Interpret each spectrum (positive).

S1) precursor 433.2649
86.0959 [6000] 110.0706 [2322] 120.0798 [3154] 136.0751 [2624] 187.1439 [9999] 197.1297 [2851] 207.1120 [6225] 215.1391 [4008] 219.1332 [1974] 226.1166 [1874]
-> Likely formula C19H36N4O7 ([M+H]+, ion C19H37N4O7+). Confidence 0.88. Eluted at 156 s.
Peaks: 86.0959 = C5H12N+ | 110.0706 = C5H8N3+ | 136.0751 = C8H10NO+ | 187.1439 = C9H19N2O2+ | 207.1120 = C11H15N2O2+ | 215.1391 = C10H19N2O3+ | 219.1332 = C9H19N2O4+

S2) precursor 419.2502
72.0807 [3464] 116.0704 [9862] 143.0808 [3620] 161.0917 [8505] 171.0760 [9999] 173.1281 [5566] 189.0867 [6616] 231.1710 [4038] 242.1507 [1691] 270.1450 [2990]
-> [M+H]+ of C18H34N4O7; a weak lead is CC(C)CC(NC(=O)C(NC(=O)C(NC(=O)C(N)CO)C(C)O)C(C)C)C(=O)O or something close to it. Likely class: Carboxylic acids and derivatives. Confidence 0.51. Eluted at 157 s.
Peaks: 72.0807 = C4H10N+ | 116.0704 = C5H10NO2+ | 143.0808 = C6H11N2O2+ | 161.0917 = C6H13N2O3+ | 171.0760 = C7H11N2O3+ | 173.1281 = C8H17N2O2+ | 189.0867 = C7H13N2O4+ | 270.1450 = C14H22O5+•
Chance of each structure for C18H34N4O7 [M+H]+: CC(C)CC(NC(=O)C(NC(=O)C(NC(=O)C(N)CO)C(C)O)C(C)C)C(=O)O, p=22% | CCC(C)C(NC(=O)C(NC(=O)C(NC(=O)C(N)CO)C(C)O)C(C)C)C(=O)O (in silico), p=4% | none of these, p=74%

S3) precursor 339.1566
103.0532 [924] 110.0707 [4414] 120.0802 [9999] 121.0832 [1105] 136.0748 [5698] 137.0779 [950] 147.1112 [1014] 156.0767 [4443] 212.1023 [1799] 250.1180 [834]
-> Low-mass fragments fit 136.0748 C8H10NO+, 110.0707 C5H8N3+. Commonly read as 136.0748 (tyrosine immonium), 110.0707 (histidine immonium), though other structures fit. Formula: undetermined. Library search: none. Eluted at 158 s.

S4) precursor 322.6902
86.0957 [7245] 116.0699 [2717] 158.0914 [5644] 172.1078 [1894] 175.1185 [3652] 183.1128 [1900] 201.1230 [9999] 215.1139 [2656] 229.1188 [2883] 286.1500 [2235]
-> Low-mass fragments fit 116.0699 C5H10NO2+, 86.0957 C5H12N+. Commonly read as 86.0957 (leucine or isoleucine immonium), though other structures fit. Formula: undetermined. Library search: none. Eluted at 159 s.

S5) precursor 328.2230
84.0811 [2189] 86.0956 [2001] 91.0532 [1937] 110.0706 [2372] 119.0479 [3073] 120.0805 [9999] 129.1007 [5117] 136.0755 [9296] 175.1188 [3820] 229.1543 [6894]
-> Likely formula C16H29N3O4 ([M+H]+, ion C16H30N3O4+). Confidence 0.95. Eluted at 159 s.
Peaks: 84.0811 = C5H10N+ | 86.0956 = C5H12N+ | 91.0532 = C7H7+ | 110.0706 = C5H8N3+ | 119.0479 = C8H7O+ | 136.0755 = C8H10NO+ | 229.1543 = C11H21N2O3+ (loss of C5H9NO)
Chance of each structure for C16H29N3O4 [M+H]+: Diprotin B, CC(C)CC(NC(=O)C1CCCN1C(=O)C(N)C(C)C)C(=O)O, p=15% | CCC(C)C(NC(=O)C1CCCN1C(=O)C(N)C(C)C)C(=O)O, p=11% | none of these, p=74%

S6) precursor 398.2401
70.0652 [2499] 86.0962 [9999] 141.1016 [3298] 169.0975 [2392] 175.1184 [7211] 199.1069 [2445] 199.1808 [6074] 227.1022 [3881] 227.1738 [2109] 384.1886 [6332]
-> Low-mass fragments fit 141.1016 C7H13N2O+, 86.0962 C5H12N+, 70.0652 C4H8N+. Commonly read as 86.0962 (leucine or isoleucine immonium), 70.0652 (proline immonium), though other structures fit. Formula: undetermined. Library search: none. Eluted at 161 s.

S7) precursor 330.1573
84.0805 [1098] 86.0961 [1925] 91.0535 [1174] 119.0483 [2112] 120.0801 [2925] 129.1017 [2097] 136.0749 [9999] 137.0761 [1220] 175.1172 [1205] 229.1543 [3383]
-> Low-mass fragments fit 136.0749 C8H10NO+, 91.0535 C7H7+, 86.0961 C5H12N+, 84.0805 C5H10N+. Commonly read as 136.0749 (tyrosine immonium), 86.0961 (leucine or isoleucine immonium), though other structures fit. Formula: undetermined. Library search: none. Eluted at 162 s.

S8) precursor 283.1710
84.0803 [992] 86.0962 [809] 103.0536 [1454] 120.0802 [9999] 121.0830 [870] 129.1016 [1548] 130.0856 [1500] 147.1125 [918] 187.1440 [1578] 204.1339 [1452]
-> Formula: undetermined. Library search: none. Eluted at 162 s.

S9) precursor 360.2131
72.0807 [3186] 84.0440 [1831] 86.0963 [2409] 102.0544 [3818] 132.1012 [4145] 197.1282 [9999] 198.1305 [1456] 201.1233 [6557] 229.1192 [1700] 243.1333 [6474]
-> [M+H]+ of C16H29N3O6; a weak lead is Glu-Leu-Val, CC(C)CC(NC(=O)C(N)CCC(=O)O)C(=O)NC(C(=O)O)C(C)C or something close to it. Confidence 0.51. Eluted at 162 s.
Peaks: 72.0807 = C4H10N+ | 84.0440 = C4H6NO+ | 86.0963 = C5H12N+ | 102.0544 = C4H8NO2+ | 132.1012 = C6H14NO2+ | 197.1282 = C10H17N2O2+ | 201.1233 = C9H17N2O3+ | 229.1192 = C13H15N3O+• | 243.1333 = C11H19N2O4+
Chance of each structure for C16H29N3O6 [M+H]+: Val-Glu-Leu, CC(C)CC(NC(=O)C(CCC(=O)O)NC(=O)C(N)C(C)C)C(=O)O, p=11% | Glu-Leu-Val, CC(C)CC(NC(=O)C(N)CCC(=O)O)C(=O)NC(C(=O)O)C(C)C, p=6% | Val-Glu-Ile, CCC(C)C(NC(=O)C(CCC(=O)O)NC(=O)C(N)C(C)C)C(=O)O, p=6% | Glu-Val-Leu, CC(C)CC(NC(=O)C(NC(=O)C(N)CCC(=O)O)C(C)C)C(=O)O, p=4% | Glu-Ile-Val, CCC(C)C(NC(=O)C(N)CCC(=O)O)C(=O)NC(C(=O)O)C(C)C, p=3% | none of these, p=70%

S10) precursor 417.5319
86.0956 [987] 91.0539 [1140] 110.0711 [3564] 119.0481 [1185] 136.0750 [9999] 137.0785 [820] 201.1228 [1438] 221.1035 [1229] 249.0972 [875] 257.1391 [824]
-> Low-mass fragments fit 136.0750 C8H10NO+, 110.0711 C5H8N3+, 91.0539 C7H7+, 86.0956 C5H12N+. Commonly read as 136.0750 (tyrosine immonium), 110.0711 (histidine immonium), though other structures fit. Formula: undetermined. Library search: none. Eluted at 163 s.

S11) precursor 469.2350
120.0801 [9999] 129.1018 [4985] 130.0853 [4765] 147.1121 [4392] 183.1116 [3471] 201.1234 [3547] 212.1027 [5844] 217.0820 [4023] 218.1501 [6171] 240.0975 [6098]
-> Low-mass fragments fit 147.1121 C6H15N2O2+, 130.0853 C6H12NO2+. Formula: undetermined. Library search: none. Eluted at 164 s.

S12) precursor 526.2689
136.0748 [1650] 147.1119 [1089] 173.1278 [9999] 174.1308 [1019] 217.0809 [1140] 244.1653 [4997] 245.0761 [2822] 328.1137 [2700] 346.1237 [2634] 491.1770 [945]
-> Low-mass fragments fit 173.1278 C8H17N2O2+, 147.1119 C6H15N2O2+, 136.0748 C8H10NO+. Commonly read as 136.0748 (tyrosine immonium), though other structures fit. Formula: undetermined. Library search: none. Eluted at 164 s.

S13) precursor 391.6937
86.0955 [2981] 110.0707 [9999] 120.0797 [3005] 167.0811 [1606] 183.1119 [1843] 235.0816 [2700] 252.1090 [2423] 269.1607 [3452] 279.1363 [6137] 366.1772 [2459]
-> Low-mass fragments fit 167.0811 C8H11N2O2+, 110.0707 C5H8N3+, 86.0955 C5H12N+. Commonly read as 110.0707 (histidine immonium), 86.0955 (leucine or isoleucine immonium), though other structures fit. Formula: undetermined. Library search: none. Eluted at 164 s.

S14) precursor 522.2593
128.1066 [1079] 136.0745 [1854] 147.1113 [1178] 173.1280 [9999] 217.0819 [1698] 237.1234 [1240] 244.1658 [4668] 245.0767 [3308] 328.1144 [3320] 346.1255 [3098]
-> Low-mass fragments fit 173.1280 C8H17N2O2+, 128.1066 C7H14NO+. Formula: undetermined. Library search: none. Eluted at 165 s.

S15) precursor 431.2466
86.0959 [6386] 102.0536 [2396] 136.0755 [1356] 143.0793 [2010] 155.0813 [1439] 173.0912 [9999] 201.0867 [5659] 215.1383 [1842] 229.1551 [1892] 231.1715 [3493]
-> Low-mass fragments fit 173.0912 C7H13N2O3+, 155.0813 C7H11N2O2+, 136.0755 C8H10NO+, 86.0959 C5H12N+. Commonly read as 86.0959 (leucine or isoleucine immonium), though other structures fit. Formula: undetermined. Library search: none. Eluted at 166 s.

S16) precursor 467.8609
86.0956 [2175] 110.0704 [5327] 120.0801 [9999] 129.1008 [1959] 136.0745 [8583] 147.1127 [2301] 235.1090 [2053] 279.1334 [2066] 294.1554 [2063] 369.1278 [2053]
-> Low-mass fragments fit 147.1127 C6H15N2O2+, 110.0704 C5H8N3+, 86.0956 C5H12N+. Commonly read as 110.0704 (histidine immonium), 86.0956 (leucine or isoleucine immonium), though other structures fit. Formula: undetermined. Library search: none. Eluted at 166 s.

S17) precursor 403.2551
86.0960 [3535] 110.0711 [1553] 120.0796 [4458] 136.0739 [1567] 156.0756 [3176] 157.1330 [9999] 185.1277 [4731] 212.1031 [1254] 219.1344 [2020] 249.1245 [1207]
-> Likely formula C18H34N4O6 ([M+H]+, ion C18H35N4O6+). This scan alone may not settle the call. Confidence 0.90. Eluted at 167 s.
Peaks: 86.0960 = C5H12N+ | 110.0711 = C5H8N3+ | 136.0739 = C6H8N4+• | 156.0756 = C6H10N3O2+ | 157.1330 = C8H17N2O+ | 185.1277 = C9H17N2O2+
Chance of each structure for C18H34N4O6 [M+H]+: CC(C)CC(NC(=O)C(C)N)C(=O)NC(C(=O)NC(C(=O)O)C(C)C)C(C)O (in silico), p=7% | CCC(C)C(NC(=O)C(C)N)C(=O)NC(C(=O)NC(C(=O)O)C(C)C)C(C)O (in silico), p=3% | none of these, p=90%

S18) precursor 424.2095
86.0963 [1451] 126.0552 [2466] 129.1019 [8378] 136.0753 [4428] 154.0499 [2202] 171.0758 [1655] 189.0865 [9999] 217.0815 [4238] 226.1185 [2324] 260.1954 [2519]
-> Likely formula C20H29N3O7 ([M+H]+, ion C20H30N3O7+). This scan alone may not settle the call. Confidence 0.71. Eluted at 168 s.
Peaks: 86.0963 = C5H12N+ | 126.0552 = C6H8NO2+ | 136.0753 = C8H10NO+ | 154.0499 = C7H8NO3+ | 171.0758 = C7H11N2O3+ | 189.0865 = C7H13N2O4+ | 217.0815 = C8H13N2O5+ | 226.1185 = C10H16N3O3+ | 260.1954 = C12H26N3O3+
Chance of each structure for C20H29N3O7 [M+H]+: Tyr-Glu-Ile, CCC(C)C(NC(=O)C(CCC(=O)O)NC(=O)C(N)Cc1ccc(O)cc1)C(=O)O, p=11% | Glu-Tyr-Ile, CCC(C)C(NC(=O)C(Cc1ccc(O)cc1)NC(=O)C(N)CCC(=O)O)C(=O)O, p=6% | Tyr-Glu-Leu, CC(C)CC(NC(=O)C(CCC(=O)O)NC(=O)C(N)Cc1ccc(O)cc1)C(=O)O, p=5% | Glu-Tyr-Leu, CC(C)CC(NC(=O)C(Cc1ccc(O)cc1)NC(=O)C(N)CCC(=O)O)C(=O)O, p=4% | none of these, p=74%

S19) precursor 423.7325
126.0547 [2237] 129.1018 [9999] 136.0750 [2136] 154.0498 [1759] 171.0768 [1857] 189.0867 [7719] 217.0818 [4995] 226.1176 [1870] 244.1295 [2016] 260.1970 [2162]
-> Low-mass fragments fit 154.0498 C7H8NO3+, 136.0750 C8H10NO+, 126.0547 C6H8NO2+. Commonly read as 136.0750 (tyrosine immonium), though other structures fit. Formula: undetermined. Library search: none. Eluted at 169 s.

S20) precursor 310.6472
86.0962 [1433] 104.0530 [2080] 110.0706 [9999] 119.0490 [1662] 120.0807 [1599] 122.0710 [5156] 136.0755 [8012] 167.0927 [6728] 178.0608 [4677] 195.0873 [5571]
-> Low-mass fragments fit 110.0706 C5H8N3+, 86.0962 C5H12N+. Commonly read as 110.0706 (histidine immonium), though other structures fit. Formula: undetermined. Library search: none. Eluted at 169 s.

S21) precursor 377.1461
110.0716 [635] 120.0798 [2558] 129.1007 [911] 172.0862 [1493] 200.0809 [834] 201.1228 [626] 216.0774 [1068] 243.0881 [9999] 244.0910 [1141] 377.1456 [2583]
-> Likely Riboflavin, Cc1cc2nc3c(=O)[nH]c(=O)nc-3n(CC(O)C(O)C(O)CO)c2cc1C (C17H20N4O6, [M+H]+). Likely class: Pteridines and derivatives. Confidence 0.86. Eluted at 169 s.
Peaks: 110.0716 = C5H8N3+ | 172.0862 = C10H10N3+ | 200.0809 = C11H10N3O+ | 201.1228 = C9H17N2O3+ | 216.0774 = C13H12O3+• | 243.0881 = C14H13NO3+• | 377.1456 = precursor
Chance of each structure for C17H20N4O6 [M+H]+: Riboflavin, Cc1cc2nc3c(=O)[nH]c(=O)nc-3n(CC(O)C(O)C(O)CO)c2cc1C, p=86% | none of these, p=14%

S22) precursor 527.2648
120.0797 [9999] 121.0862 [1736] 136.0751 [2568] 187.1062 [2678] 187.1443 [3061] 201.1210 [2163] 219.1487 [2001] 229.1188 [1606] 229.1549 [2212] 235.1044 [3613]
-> Low-mass fragments fit 136.0751 C8H10NO+. Commonly read as 136.0751 (tyrosine immonium), though other structures fit. Formula: undetermined. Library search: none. Eluted at 170 s.

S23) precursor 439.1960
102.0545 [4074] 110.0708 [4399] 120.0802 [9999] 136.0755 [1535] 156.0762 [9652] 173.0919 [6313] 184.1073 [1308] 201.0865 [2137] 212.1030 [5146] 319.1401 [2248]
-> Low-mass fragments fit 173.0919 C7H13N2O3+, 156.0762 C6H10N3O2+, 136.0755 C8H10NO+, 110.0708 C5H8N3+, 102.0545 C4H8NO2+. Commonly read as 136.0755 (tyrosine immonium), 110.0708 (histidine immonium), though other structures fit. Formula: undetermined. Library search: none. Eluted at 170 s.

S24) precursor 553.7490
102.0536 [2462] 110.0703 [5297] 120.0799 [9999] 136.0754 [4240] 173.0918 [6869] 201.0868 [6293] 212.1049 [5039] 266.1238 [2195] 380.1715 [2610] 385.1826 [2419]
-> Low-mass fragments fit 173.0918 C7H13N2O3+, 136.0754 C8H10NO+, 110.0703 C5H8N3+. Commonly read as 136.0754 (tyrosine immonium), 110.0703 (histidine immonium), though other structures fit. Formula: undetermined. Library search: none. Eluted at 171 s.

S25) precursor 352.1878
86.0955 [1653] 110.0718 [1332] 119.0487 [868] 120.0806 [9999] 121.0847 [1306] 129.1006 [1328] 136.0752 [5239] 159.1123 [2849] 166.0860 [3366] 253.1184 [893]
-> [M+H]+ of C17H25N3O5; a weak lead is Phe-Ser-Val, CC(C)C(NC(=O)C(CO)NC(=O)C(N)Cc1ccccc1)C(=O)O or something close to it. Confidence 0.51. Eluted at 171 s.
Peaks: 86.0955 = C5H12N+ | 110.0718 = C5H8N3+ | 119.0487 = C8H7O+ | 136.0752 = C8H10NO+ | 159.1123 = C7H15N2O2+ | 166.0860 = C9H12NO2+

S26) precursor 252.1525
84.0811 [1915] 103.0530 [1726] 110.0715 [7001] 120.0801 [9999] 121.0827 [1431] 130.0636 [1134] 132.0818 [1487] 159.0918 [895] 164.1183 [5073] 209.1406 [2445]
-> Formula: undetermined. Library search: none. Eluted at 171 s.

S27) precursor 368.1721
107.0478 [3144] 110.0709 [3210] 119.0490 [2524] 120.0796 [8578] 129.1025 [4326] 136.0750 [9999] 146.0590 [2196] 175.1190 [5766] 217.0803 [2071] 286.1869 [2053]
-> Low-mass fragments fit 136.0750 C8H10NO+, 110.0709 C5H8N3+. Commonly read as 136.0750 (tyrosine immonium), 110.0709 (histidine immonium), though other structures fit. Formula: undetermined. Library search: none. Eluted at 172 s.

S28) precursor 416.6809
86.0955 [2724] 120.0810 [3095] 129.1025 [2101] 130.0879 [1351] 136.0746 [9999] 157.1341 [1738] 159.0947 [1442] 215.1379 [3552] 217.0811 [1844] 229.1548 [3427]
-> Low-mass fragments fit 86.0955 C5H12N+. Commonly read as 86.0955 (leucine or isoleucine immonium), though other structures fit. Formula: undetermined. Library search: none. Eluted at 173 s.

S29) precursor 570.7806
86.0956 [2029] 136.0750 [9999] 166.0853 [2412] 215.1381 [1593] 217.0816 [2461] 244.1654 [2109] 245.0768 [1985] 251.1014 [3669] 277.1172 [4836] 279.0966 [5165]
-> Low-mass fragments fit 136.0750 C8H10NO+, 86.0956 C5H12N+. Commonly read as 136.0750 (tyrosine immonium), 86.0956 (leucine or isoleucine immonium), though other structures fit. Formula: undetermined. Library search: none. Eluted at 173 s.

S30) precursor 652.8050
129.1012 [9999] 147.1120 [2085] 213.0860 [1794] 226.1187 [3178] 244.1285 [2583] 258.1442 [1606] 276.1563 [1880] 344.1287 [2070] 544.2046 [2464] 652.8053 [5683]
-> Low-mass fragments fit 147.1120 C6H15N2O2+. Formula: undetermined. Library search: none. Eluted at 174 s.

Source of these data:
Organism: Mus musculus
Acquired on: impact
Sample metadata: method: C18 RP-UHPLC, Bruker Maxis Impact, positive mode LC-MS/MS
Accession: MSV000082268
